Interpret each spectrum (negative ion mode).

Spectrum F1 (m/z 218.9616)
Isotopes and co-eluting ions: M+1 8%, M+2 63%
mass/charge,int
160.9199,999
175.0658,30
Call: Composition C8H5Cl2O3-; not identified further. This scan alone may not settle the call. Much of the strong signal is not assigned to this ion. It comes off at 47.3 min. CE 35.

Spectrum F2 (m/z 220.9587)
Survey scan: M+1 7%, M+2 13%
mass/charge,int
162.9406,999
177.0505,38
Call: Best ion formula, uncertain: C8H5Cl2O3-. The selected precursor is its M+2 isotope peak. It comes off at 47.4 min. CE 35.

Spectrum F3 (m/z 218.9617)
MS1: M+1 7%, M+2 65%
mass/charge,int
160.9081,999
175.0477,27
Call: Composition C8H5Cl2O3-; not identified further. This scan alone may not settle the call. Much of the strong signal is not assigned to this ion. It comes off at 47.4 min. CE 35.

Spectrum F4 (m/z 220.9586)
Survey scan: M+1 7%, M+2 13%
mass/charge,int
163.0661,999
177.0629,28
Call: Best ion formula, uncertain: C8H5Cl2O3-. The selected precursor is its M+2 isotope peak. It comes off at 47.2 min. CE 35.

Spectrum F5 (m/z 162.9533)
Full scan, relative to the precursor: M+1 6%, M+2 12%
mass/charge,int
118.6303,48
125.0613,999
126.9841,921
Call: Best ion formula, uncertain: C6H3Cl2O-. The selected precursor is its M+2 isotope peak. It comes off at 47.4 min. CE 35.

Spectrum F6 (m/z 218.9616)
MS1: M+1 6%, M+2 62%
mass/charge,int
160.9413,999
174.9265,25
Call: Composition C8H5Cl2O3-; not identified further. This scan alone may not settle the call. Much of the strong signal is not assigned to this ion. It comes off at 47.4 min. CE 35.

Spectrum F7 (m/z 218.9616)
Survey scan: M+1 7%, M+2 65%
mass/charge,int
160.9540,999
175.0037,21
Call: Composition C8H5Cl2O3-; not identified further. Much of the strong signal is not assigned to this ion. It comes off at 47.4 min. CE 35.

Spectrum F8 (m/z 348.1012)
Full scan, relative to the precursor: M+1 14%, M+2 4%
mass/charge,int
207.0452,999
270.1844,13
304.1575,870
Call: Tentatively Ampicillin, CC1(C)SC2C(NC(=O)C(N)c3ccccc3)C(=O)N2C1C(=O)O or a related isomer (C16H19N3O4S, [M-H]-). This scan alone may not settle the call. It comes off at 47.2 min. CE 35.
Chance of each structure for C16H19N3O4S [M-H]-: Ampicillin, CC1(C)SC2C(NC(=O)C(N)c3ccccc3)C(=O)N2C1C(=O)O, p=0.68; Penicillin T, CC1(C)SC2C(NC(=O)Cc3ccc(N)cc3)C(=O)N2C1C(=O)O, p=0.03; other, p=0.29

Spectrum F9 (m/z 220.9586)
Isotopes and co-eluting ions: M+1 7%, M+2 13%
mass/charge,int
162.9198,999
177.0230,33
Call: Best ion formula, uncertain: C8H5Cl2O3-. The selected precursor is its M+2 isotope peak. It comes off at 47.4 min. CE 35.

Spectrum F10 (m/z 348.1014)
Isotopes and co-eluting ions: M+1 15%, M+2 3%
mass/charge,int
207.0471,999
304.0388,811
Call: Tentatively Ampicillin, CC1(C)SC2C(NC(=O)C(N)c3ccccc3)C(=O)N2C1C(=O)O or a related isomer (C16H19N3O4S, [M-H]-). This scan alone may not settle the call. It comes off at 47.4 min. CE 35.
Peak formulas, by exact mass: 304.0388 = C13H10N3O4S- loss of C3H8
Chance of each structure for C16H19N3O4S [M-H]-: Ampicillin, CC1(C)SC2C(NC(=O)C(N)c3ccccc3)C(=O)N2C1C(=O)O, p=0.54; Penicillin T, CC1(C)SC2C(NC(=O)Cc3ccc(N)cc3)C(=O)N2C1C(=O)O, p=0.04; other, p=0.42

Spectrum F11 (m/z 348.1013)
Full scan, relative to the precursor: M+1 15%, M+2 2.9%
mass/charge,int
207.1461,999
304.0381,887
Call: Best ion formula, uncertain: C16H18N3O4S-. This scan alone may not settle the call. Much of the strong signal is not assigned to this ion. It comes off at 47.3 min. CE 35.

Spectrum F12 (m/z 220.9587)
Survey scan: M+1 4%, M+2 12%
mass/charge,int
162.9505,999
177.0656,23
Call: Composition C8H5Cl2O3-; not identified further. The selected precursor is its M+2 isotope peak. It comes off at 47.4 min. CE 35.

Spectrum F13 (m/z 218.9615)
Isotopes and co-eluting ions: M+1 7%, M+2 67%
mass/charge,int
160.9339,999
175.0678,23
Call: Composition C8H5Cl2O3-; not identified further. This scan alone may not settle the call. Much of the strong signal is not assigned to this ion. It comes off at 47.2 min. CE 35.

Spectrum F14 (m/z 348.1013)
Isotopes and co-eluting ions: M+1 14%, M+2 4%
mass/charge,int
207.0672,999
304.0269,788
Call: Tentatively Ampicillin, CC1(C)SC2C(NC(=O)C(N)c3ccccc3)C(=O)N2C1C(=O)O or a related isomer (C16H19N3O4S, [M-H]-). This scan alone may not settle the call. It comes off at 47.3 min. CE 35.
Peak formulas, by exact mass: 207.0672 = C11H11O4- loss of C5H7N3S
Chance of each structure for C16H19N3O4S [M-H]-: Ampicillin, CC1(C)SC2C(NC(=O)C(N)c3ccccc3)C(=O)N2C1C(=O)O, p=0.68; Penicillin T, CC1(C)SC2C(NC(=O)Cc3ccc(N)cc3)C(=O)N2C1C(=O)O, p=0.03; other, p=0.29

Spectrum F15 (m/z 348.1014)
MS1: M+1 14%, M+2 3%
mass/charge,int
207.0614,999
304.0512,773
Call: Tentatively Ampicillin, CC1(C)SC2C(NC(=O)C(N)c3ccccc3)C(=O)N2C1C(=O)O or a related isomer (C16H19N3O4S, [M-H]-). This scan alone may not settle the call. It comes off at 47.4 min. CE 35.
Peak formulas, by exact mass: 207.0614 = C10H11N2OS- loss of C6H7NO3
Chance of each structure for C16H19N3O4S [M-H]-: Ampicillin, CC1(C)SC2C(NC(=O)C(N)c3ccccc3)C(=O)N2C1C(=O)O, p=0.68; Penicillin T, CC1(C)SC2C(NC(=O)Cc3ccc(N)cc3)C(=O)N2C1C(=O)O, p=0.03; other, p=0.29

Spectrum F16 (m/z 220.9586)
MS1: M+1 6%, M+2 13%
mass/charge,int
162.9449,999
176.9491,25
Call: Best ion formula, uncertain: C8H5Cl2O3-. The selected precursor is its M+2 isotope peak. It comes off at 47.2 min. CE 35.

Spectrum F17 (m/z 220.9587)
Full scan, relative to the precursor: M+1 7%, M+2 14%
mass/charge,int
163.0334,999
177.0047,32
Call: Best ion formula, uncertain: C8H5Cl2O3-. The selected precursor is its M+2 isotope peak. It comes off at 47.3 min. CE 35.

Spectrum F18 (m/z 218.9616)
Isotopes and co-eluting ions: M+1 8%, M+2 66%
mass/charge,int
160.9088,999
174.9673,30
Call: Composition C8H5Cl2O3-; not identified further. This scan alone may not settle the call. Much of the strong signal is not assigned to this ion. It comes off at 47.3 min. CE 35.

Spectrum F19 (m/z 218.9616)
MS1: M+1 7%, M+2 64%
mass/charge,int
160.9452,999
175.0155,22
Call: Best ion formula, uncertain: C8H5Cl2O3-. This scan alone may not settle the call. Much of the strong signal is not assigned to this ion. It comes off at 47.3 min. CE 35.

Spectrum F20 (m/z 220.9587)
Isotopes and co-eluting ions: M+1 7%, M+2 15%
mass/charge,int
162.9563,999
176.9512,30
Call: Composition C8H5Cl2O3-; not identified further. The selected precursor is its M+2 isotope peak. It comes off at 47.4 min. CE 35.

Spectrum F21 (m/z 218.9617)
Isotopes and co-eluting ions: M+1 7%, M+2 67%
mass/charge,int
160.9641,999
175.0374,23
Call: Composition C8H5Cl2O3-; not identified further. Much of the strong signal is not assigned to this ion. It comes off at 47.3 min. CE 35.

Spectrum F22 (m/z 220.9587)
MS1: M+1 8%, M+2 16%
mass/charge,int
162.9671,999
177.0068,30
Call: Best ion formula, uncertain: C8H5Cl2O3-. The selected precursor is its M+2 isotope peak. It comes off at 47.3 min. CE 35.

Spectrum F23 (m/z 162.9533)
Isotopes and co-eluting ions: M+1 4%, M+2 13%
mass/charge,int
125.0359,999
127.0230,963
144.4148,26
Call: Best ion formula, uncertain: C6H3Cl2O-. The selected precursor is its M+2 isotope peak. It comes off at 47.2 min. CE 35.

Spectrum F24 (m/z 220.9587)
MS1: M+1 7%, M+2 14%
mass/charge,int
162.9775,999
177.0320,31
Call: Best ion formula, uncertain: C8H5Cl2O3-. The selected precursor is its M+2 isotope peak. It comes off at 47.3 min. CE 35.

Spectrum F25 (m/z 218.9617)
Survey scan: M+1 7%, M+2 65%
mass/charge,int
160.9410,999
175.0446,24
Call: Composition C8H5Cl2O3-; not identified further. This scan alone may not settle the call. Much of the strong signal is not assigned to this ion. It comes off at 47.5 min. CE 35.

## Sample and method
Listed for the study as a whole: Jatropha curcas, blank sample
Acquired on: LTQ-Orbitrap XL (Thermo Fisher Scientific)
Sample metadata: isolate: KDRI2022_SE15_JC0003; organism: Jatropha curcas; tissue: fruit; dev stage: stage 3
Data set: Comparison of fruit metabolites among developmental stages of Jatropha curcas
